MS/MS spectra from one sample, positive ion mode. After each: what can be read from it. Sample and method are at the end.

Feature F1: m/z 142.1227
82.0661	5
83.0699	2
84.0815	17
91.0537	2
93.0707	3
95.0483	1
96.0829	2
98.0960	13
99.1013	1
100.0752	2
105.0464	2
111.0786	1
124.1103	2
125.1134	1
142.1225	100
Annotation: Tentatively Tropine, CN1C2CCC1CC(O)C2 (C8H15NO, [M+H]+). Estimated probability 0.67. Elutes at 0.3 min.
Chance of each structure for C8H15NO [M+H]+: Tropine, CN1C2CCC1CC(O)C2 0.67; other 0.33
Fragment ions: 82.0661 C5H8N+ (C3H8O lost); 84.0815 C5H10N+ (C3H6O lost); 93.0707 C7H9+ (CH7NO lost); 98.0960 C6H12N+ (C2H4O lost); 100.0752 C5H10NO+ (C3H6 lost); 142.1225 C8H16NO+ precursor

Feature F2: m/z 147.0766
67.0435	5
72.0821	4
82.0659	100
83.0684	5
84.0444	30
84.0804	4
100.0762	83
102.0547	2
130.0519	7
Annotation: Composition C5H11N2O3+; not identified further. Elutes at 0.2 min.

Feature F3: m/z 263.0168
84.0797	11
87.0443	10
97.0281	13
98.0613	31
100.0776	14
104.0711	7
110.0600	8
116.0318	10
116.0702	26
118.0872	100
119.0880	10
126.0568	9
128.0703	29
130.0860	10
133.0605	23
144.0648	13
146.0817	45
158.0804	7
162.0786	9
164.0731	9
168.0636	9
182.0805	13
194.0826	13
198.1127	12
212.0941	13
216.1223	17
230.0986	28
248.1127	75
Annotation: No formula scored well. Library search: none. Elutes at 0.3 min.

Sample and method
Source given for the study: food metagenome
Acquired on: maXis
Preparation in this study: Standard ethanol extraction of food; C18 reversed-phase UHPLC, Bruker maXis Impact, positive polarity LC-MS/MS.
Study design: Untargeted metabolomics of a plate of diverse complex foods from the Global FoodOmics project, extracted with ethanol. The runs cover many different foods with no controlled comparison, plus solvent blanks and a standard mix.
Run details: material: Pepper_hot_chili_raw; extract: ethanol; method: C18 RP-UHPLC, maXis Impact, positive LC-MS/MS
Project: GFOP - Food - Plate13 complex
